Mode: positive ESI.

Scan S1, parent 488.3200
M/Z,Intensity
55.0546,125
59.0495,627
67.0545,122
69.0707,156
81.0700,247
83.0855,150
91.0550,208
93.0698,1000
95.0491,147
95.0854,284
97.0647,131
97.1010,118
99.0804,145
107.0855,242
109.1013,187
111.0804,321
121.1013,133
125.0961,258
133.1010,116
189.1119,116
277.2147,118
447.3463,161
Tentative composition C25H46NO8+. This ion alone may not settle the call. RT 5.1 min.
Annotated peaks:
  55.0546: C4H7+
  59.0495: C3H7O+
  67.0545: C5H7+
  69.0707: C5H9+
  81.0700: C6H9+
  83.0855: C6H11+
  91.0550: C7H7+
  93.0698: C7H9+
  95.0491: C6H7O+
  95.0854: C7H11+
  97.0647: C6H9O+
  97.1010: C7H13+
  99.0804: C6H11O+
  107.0855: C8H11+
  109.1013: C8H13+
  111.0804: C7H11O+
  121.1013: C9H13+
  133.1010: C10H13+
  189.1119: C9H17O4+
  277.2147: C18H29O2+

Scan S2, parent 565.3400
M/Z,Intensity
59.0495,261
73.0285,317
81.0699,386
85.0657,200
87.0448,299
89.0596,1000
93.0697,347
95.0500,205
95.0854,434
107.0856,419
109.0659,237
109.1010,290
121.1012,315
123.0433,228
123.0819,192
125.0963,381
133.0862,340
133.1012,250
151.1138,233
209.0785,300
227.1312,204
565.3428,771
By mass alone: 133.1012 C10H13+, 123.0819 C8H11O+, 121.1012 C9H13+, 109.0659 C7H9O+, 107.0856 C8H11+, 89.0596 C4H9O2+, 87.0448 C4H7O2+, 81.0699 C6H9+, 73.0285 C3H5O2+, 59.0495 C3H7O+. Possible markers: 89.0596 (polyethylene glycol unit). RT 5.1 min.

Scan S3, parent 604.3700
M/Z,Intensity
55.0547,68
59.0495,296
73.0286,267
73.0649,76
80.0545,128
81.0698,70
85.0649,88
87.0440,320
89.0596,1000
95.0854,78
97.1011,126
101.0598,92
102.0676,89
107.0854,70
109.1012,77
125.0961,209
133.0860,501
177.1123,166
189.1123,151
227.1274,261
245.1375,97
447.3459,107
Tentative composition C30H54NO11+. RT 5.0 min.
Annotated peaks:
  55.0547: C4H7+
  59.0495: C3H7O+
  73.0286: C3H5O2+
  73.0649: C4H9O+
  81.0698: C6H9+
  85.0649: C5H9O+
  87.0440: C4H7O2+
  89.0596: C4H9O2+
  95.0854: C7H11+
  97.1011: C7H13+
  101.0598: C5H9O2+
  107.0854: C8H11+
  109.1012: C8H13+
  133.0860: C6H13O3+
  177.1123: C8H17O4+
  189.1123: C9H17O4+
  227.1274: C12H19O4+
  245.1375: C12H21O5+
  447.3459: C28H47O4+

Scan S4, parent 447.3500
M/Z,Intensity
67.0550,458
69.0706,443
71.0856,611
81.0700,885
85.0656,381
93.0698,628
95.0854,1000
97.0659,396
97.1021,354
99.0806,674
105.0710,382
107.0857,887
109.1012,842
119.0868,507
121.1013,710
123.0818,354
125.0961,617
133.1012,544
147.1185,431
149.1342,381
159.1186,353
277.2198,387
Tentative composition C28H47O4+. This scan alone may not settle the call. RT 5.1 min.
Candidates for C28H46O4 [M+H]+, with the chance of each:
  3,5,9-Trihydroxyergost-7-en-6-one, CC(C)C(C)CCC(C)C1CCC2C3=CC(=O)C4(O)CC(O)CCC4(C)C3(O)CCC21C 0.10
  Ganocalidophin C, CC(CCC(C)C(C)(C)O)C1CCC2(O)C3=CC(=O)C4CC(O)CCC4(C)C3CCC12C 0.05
  not listed 0.85
Annotated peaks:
  67.0550: C5H7+
  69.0706: C5H9+
  71.0856: C5H11+
  81.0700: C6H9+
  85.0656: C5H9O+
  93.0698: C7H9+
  95.0854: C7H11+
  97.0659: C6H9O+
  97.1021: C7H13+
  99.0806: C6H11O+
  105.0710: C8H9+
  107.0857: C8H11+
  109.1012: C8H13+
  119.0868: C9H11+
  121.1013: C9H13+
  123.0818: C8H11O+
  133.1012: C10H13+

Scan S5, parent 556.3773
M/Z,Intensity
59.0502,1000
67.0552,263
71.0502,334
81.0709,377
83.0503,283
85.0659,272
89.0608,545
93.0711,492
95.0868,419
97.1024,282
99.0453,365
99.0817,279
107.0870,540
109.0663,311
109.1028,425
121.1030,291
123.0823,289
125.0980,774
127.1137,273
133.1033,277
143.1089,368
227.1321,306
By mass alone: 107.0870 C8H11+, 99.0817 C6H11O+, 99.0453 C5H7O2+, 97.1024 C7H13+, 95.0868 C7H11+, 93.0711 C7H9+, 89.0608 C4H9O2+, 85.0659 C5H9O+, 83.0503 C5H7O+, 81.0709 C6H9+, 71.0502 C4H7O+, 67.0552 C5H7+, 59.0502 C3H7O+. Possible markers: 89.0608 (polyethylene glycol unit). RT 5.1 min.

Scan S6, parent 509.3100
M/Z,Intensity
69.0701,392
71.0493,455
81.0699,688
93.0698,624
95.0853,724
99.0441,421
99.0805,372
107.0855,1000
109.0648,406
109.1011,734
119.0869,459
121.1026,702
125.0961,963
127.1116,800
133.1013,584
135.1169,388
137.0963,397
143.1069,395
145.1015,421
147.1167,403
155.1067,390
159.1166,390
Tentative composition C26H46NaO8+. This ion alone may not settle the call. RT 5.1 min.
Annotated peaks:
  69.0701: C5H9+
  71.0493: C4H7O+
  81.0699: C6H9+
  93.0698: C7H9+
  95.0853: C7H11+
  99.0441: C5H7O2+
  99.0805: C6H11O+
  107.0855: C8H11+
  109.0648: C7H9O+
  109.1011: C8H13+
  119.0869: C9H11+
  121.1026: C9H13+
  127.1116: C8H15O+
  133.1013: C10H13+
  135.1169: C10H15+
  137.0963: C9H13O+
  143.1069: C8H15O2+
  145.1015: C11H13+
  147.1167: C11H15+
  155.1067: C9H15O2+
  159.1166: C12H15+

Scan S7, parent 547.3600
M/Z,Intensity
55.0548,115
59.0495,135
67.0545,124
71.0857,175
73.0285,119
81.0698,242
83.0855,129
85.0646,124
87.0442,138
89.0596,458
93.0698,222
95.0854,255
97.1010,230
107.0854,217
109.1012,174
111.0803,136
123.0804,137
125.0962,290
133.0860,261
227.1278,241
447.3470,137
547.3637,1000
Tentative composition C30H52NaO7+. The call may need more than this one scan. RT 5.1 min.
Annotated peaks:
  55.0548: C4H7+
  59.0495: C3H7O+
  67.0545: C5H7+
  71.0857: C5H11+
  73.0285: C3H5O2+
  81.0698: C6H9+
  83.0855: C6H11+
  85.0646: C5H9O+
  87.0442: C4H7O2+
  93.0698: C7H9+
  95.0854: C7H11+
  97.1010: C7H13+
  107.0854: C8H11+
  109.1012: C8H13+
  111.0803: C7H11O+
  123.0804: C8H11O+
  227.1278: C12H19O4+
  547.3637: precursor

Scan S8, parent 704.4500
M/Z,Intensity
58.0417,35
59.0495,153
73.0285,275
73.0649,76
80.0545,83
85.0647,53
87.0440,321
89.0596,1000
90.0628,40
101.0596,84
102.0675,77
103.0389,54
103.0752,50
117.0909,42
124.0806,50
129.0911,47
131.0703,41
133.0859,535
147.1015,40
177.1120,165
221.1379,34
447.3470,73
By mass alone: 103.0389 C4H7O3+, 89.0596 C4H9O2+, 87.0440 C4H7O2+, 73.0285 C3H5O2+, 59.0495 C3H7O+. Possible markers: 89.0596 (polyethylene glycol unit). Tentative formulas, best first: C36H67NO10P+ (90% of fragment height). RT 5.0 min.

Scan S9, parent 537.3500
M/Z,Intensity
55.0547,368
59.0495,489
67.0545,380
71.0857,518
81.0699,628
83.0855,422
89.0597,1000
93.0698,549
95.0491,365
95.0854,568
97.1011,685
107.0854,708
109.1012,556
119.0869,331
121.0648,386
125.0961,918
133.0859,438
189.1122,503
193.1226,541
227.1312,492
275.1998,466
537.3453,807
By mass alone: 109.1012 C8H13+, 97.1011 C7H13+, 93.0698 C7H9+, 89.0597 C4H9O2+, 83.0855 C6H11+, 81.0699 C6H9+, 71.0857 C5H11+, 67.0545 C5H7+, 59.0495 C3H7O+, 55.0547 C4H7+. Possible markers: 89.0597 (polyethylene glycol unit). RT 5.2 min.

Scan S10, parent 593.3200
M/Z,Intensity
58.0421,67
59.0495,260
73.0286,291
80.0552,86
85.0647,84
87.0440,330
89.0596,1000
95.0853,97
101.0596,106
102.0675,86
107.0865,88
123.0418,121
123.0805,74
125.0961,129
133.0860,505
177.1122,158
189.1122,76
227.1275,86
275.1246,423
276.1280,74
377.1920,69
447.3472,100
By mass alone: 107.0865 C8H11+, 89.0596 C4H9O2+, 87.0440 C4H7O2+, 73.0286 C3H5O2+, 59.0495 C3H7O+. Possible markers: 89.0596 (polyethylene glycol unit). RT 5.0 min.

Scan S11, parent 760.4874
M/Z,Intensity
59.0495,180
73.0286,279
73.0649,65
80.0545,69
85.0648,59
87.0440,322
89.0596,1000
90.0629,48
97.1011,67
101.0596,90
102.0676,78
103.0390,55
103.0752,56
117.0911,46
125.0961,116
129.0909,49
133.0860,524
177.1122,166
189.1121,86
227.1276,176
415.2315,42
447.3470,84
Likely formula C39H66O13 ([M+NH4]+, ion C39H70NO13+). This ion alone may not settle the call. RT 5.1 min.
Annotated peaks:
  59.0495: C3H7O+
  73.0286: C3H5O2+
  73.0649: C4H9O+
  85.0648: C5H9O+
  87.0440: C4H7O2+
  89.0596: C4H9O2+
  97.1011: C7H13+
  101.0596: C5H9O2+
  103.0390: C4H7O3+
  103.0752: C5H11O2+
  117.0911: C6H13O2+
  129.0909: C7H13O2+
  133.0860: C6H13O3+
  177.1122: C8H17O4+
  189.1121: C9H17O4+
  227.1276: C12H19O4+
  415.2315: C21H35O8+
  447.3470: C28H47O4+

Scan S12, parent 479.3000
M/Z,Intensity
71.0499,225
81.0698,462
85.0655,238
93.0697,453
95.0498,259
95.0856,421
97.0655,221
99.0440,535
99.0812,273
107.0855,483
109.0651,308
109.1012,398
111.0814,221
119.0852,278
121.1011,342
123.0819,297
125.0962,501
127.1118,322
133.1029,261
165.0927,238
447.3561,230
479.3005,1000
By mass alone: 123.0819 C8H11O+, 121.1011 C9H13+, 111.0814 C7H11O+, 109.1012 C8H13+, 107.0855 C8H11+, 95.0856 C7H11+, 81.0698 C6H9+. Tentative formulas, best first: C27H43O7+ (87% of fragment height). RT 5.1 min.

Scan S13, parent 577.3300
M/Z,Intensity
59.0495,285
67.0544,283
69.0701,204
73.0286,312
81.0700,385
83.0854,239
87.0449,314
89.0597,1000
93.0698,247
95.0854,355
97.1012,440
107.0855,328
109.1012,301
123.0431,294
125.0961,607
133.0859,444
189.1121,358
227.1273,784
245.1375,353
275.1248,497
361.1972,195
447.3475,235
Tentative composition C30H51NaO7P+. This ion alone may not settle the call. RT 5.2 min.
Annotated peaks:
  59.0495: C3H7O+
  67.0544: C5H7+
  69.0701: C5H9+
  73.0286: C3H5O2+
  81.0700: C6H9+
  83.0854: C6H11+
  87.0449: C4H7O2+
  93.0698: C7H9+
  95.0854: C7H11+
  97.1012: C7H13+
  107.0855: C8H11+
  109.1012: C8H13+
  189.1121: C9H17O4+

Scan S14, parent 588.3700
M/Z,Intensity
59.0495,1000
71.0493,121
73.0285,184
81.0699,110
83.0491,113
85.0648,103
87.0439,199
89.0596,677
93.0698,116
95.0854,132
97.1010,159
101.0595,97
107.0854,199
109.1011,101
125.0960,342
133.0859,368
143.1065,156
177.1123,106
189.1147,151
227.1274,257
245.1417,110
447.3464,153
Likely formula C30H50O10 ([M+NH4]+, ion C30H54NO10+). RT 5.0 min.
Annotated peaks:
  59.0495: C3H7O+
  71.0493: C4H7O+
  73.0285: C3H5O2+
  81.0699: C6H9+
  83.0491: C5H7O+
  85.0648: C5H9O+
  87.0439: C4H7O2+
  89.0596: C4H9O2+
  93.0698: C7H9+
  95.0854: C7H11+
  97.1010: C7H13+
  101.0595: C5H9O2+
  107.0854: C8H11+
  109.1011: C8H13+
  133.0859: C6H13O3+
  143.1065: C8H15O2+
  177.1123: C8H17O4+
  227.1274: C12H19O4+
  447.3464: C28H47O4+

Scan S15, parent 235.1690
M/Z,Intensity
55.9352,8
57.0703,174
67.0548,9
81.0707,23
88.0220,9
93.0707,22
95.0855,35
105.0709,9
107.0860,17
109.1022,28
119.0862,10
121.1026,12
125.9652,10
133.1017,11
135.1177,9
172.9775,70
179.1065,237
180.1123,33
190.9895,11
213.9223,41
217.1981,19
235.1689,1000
Likely formula C15H22O2 ([M+H]+, ion C15H23O2+). RT 5.2 min.
Candidates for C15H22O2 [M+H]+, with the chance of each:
  Petasol, C=C(C)C1CC2(C)C(=CC1=O)CCC(O)C2C 0.43
  3,5-Ditert-butyl-4-hydroxybenzaldehyde, CC(C)(C)c1cc(C=O)cc(C(C)(C)C)c1O 0.09
  3,5-Di-tert-butylsalicylaldehyde, CC(C)(C)c1cc(C=O)c(O)c(C(C)(C)C)c1 0.06
  not listed 0.42
Annotated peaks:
  57.0703: C4H9+
  67.0548: C5H7+
  81.0707: C6H9+
  93.0707: C7H9+
  95.0855: C7H11+
  107.0860: C8H11+
  109.1022: C8H13+
  119.0862: C9H11+
  121.1026: C9H13+
  133.1017: C10H13+
  179.1065: C11H15O2+ loss of C4H8
  235.1689: precursor

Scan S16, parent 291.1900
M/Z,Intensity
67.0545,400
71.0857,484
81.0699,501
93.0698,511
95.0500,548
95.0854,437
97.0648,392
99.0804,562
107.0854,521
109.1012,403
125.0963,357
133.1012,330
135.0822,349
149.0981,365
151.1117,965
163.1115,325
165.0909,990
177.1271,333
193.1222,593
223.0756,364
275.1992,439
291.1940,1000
By mass alone: 133.1012 C10H13+, 109.1012 C8H13+, 93.0698 C7H9+, 81.0699 C6H9+, 71.0857 C5H11+, 67.0545 C5H7+. RT 5.1 min.

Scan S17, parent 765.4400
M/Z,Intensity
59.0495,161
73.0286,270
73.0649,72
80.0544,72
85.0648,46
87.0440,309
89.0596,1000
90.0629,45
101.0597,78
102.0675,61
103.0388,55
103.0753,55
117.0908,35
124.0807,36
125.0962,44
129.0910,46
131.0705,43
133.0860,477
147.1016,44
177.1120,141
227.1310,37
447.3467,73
Likely formula C39H66O13 ([M+Na]+, ion C39H66NaO13+). This scan alone may not settle the call. RT 5.1 min.
Annotated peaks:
  59.0495: C3H7O+
  73.0286: C3H5O2+
  73.0649: C4H9O+
  85.0648: C5H9O+
  87.0440: C4H7O2+
  89.0596: C4H9O2+
  101.0597: C5H9O2+
  103.0388: C4H7O3+
  103.0753: C5H11O2+
  129.0910: C7H13O2+
  131.0705: C6H11O3+
  133.0860: C6H13O3+
  147.1016: C7H15O3+
  177.1120: C8H17O4+

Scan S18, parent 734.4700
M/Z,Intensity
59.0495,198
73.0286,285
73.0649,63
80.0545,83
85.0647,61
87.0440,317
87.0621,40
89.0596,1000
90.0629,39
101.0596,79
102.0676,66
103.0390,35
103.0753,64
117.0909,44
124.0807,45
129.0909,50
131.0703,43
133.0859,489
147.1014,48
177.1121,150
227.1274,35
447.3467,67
Tentative composition C37H68NO13+. RT 5.2 min.
Annotated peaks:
  59.0495: C3H7O+
  73.0286: C3H5O2+
  73.0649: C4H9O+
  85.0647: C5H9O+
  87.0440: C4H7O2+
  89.0596: C4H9O2+
  101.0596: C5H9O2+
  103.0753: C5H11O2+
  117.0909: C6H13O2+
  129.0909: C7H13O2+
  131.0703: C6H11O3+
  133.0859: C6H13O3+
  147.1014: C7H15O3+
  177.1121: C8H17O4+
  447.3467: C28H47O4+

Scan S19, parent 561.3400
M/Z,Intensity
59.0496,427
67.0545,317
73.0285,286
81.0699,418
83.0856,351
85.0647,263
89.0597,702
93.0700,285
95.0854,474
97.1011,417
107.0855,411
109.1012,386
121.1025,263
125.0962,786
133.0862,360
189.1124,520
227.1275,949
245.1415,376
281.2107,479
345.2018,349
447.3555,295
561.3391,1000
Tentative composition C30H50NaO8+. The call may need more than this one scan. RT 5.1 min.
Annotated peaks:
  59.0496: C3H7O+
  67.0545: C5H7+
  73.0285: C3H5O2+
  81.0699: C6H9+
  83.0856: C6H11+
  85.0647: C5H9O+
  93.0700: C7H9+
  95.0854: C7H11+
  97.1011: C7H13+
  107.0855: C8H11+
  109.1012: C8H13+
  121.1025: C9H13+
  189.1124: C9H17O4+
  227.1275: C12H19O4+
  345.2018: C19H30NaO4+
  561.3391: precursor

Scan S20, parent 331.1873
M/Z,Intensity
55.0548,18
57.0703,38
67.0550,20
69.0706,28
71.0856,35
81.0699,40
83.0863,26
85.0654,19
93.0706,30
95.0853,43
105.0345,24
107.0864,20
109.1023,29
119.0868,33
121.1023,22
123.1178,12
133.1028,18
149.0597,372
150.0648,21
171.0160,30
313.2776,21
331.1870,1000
[M+Na]+ of C18H28O4; best candidate, uncertain: 2-(2-heptoxyethoxy)ethyl benzoate, CCCCCCCOCCOCCOC(=O)c1ccccc1. This scan alone may not settle the call. RT 5.1 min.
Candidates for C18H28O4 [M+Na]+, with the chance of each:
  2-(2-heptoxyethoxy)ethyl benzoate, CCCCCCCOCCOCCOC(=O)c1ccccc1 0.60
  not listed 0.40
Annotated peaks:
  55.0548: C4H7+
  57.0703: C4H9+
  67.0550: C5H7+
  69.0706: C5H9+
  71.0856: C5H11+
  81.0699: C6H9+
  83.0863: C6H11+
  85.0654: C5H9O+
  93.0706: C7H9+
  95.0853: C7H11+
  105.0345: C7H5O+
  107.0864: C8H11+
  109.1023: C8H13+
  119.0868: C9H11+
  121.1023: C9H13+
  149.0597: C9H9O2+
  331.1870: precursor

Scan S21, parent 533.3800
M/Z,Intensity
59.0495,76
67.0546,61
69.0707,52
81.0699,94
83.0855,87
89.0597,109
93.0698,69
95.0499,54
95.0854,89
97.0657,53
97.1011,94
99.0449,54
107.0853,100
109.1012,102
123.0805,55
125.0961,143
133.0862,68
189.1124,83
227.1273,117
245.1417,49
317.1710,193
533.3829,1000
By mass alone: 109.1012 C8H13+, 97.1011 C7H13+, 89.0597 C4H9O2+, 83.0855 C6H11+, 81.0699 C6H9+, 69.0707 C5H9+, 67.0546 C5H7+, 59.0495 C3H7O+. Possible markers: 89.0597 (polyethylene glycol unit). RT 5.0 min.

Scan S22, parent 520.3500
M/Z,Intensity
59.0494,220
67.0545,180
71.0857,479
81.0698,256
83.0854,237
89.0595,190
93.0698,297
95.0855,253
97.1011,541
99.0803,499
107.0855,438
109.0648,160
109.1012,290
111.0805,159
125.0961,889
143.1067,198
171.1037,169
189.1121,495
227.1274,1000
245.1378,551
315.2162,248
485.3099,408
Likely formula C26H46O9 ([M+NH4]+, ion C26H50NO9+). RT 5.2 min.
Annotated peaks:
  59.0494: C3H7O+
  67.0545: C5H7+
  71.0857: C5H11+
  81.0698: C6H9+
  83.0854: C6H11+
  89.0595: C4H9O2+
  93.0698: C7H9+
  95.0855: C7H11+
  97.1011: C7H13+
  99.0803: C6H11O+
  107.0855: C8H11+
  109.0648: C7H9O+
  109.1012: C8H13+
  111.0805: C7H11O+
  143.1067: C8H15O2+
  189.1121: C9H17O4+
  227.1274: C12H19O4+
  245.1378: C12H21O5+
  315.2162: C17H31O5+
  485.3099: C26H45O8+ loss of H2O + NH3

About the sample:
Source: Homo sapiens
MS platform: Q Exactive
Study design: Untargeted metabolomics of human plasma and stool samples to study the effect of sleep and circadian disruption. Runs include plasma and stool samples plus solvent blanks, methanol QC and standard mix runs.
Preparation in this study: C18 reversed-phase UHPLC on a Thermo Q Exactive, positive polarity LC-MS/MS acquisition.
Material: feces
Method: C18 RP-UHPLC, positive mode, Q Exactive
Study: ONR HumanStudy
Accession: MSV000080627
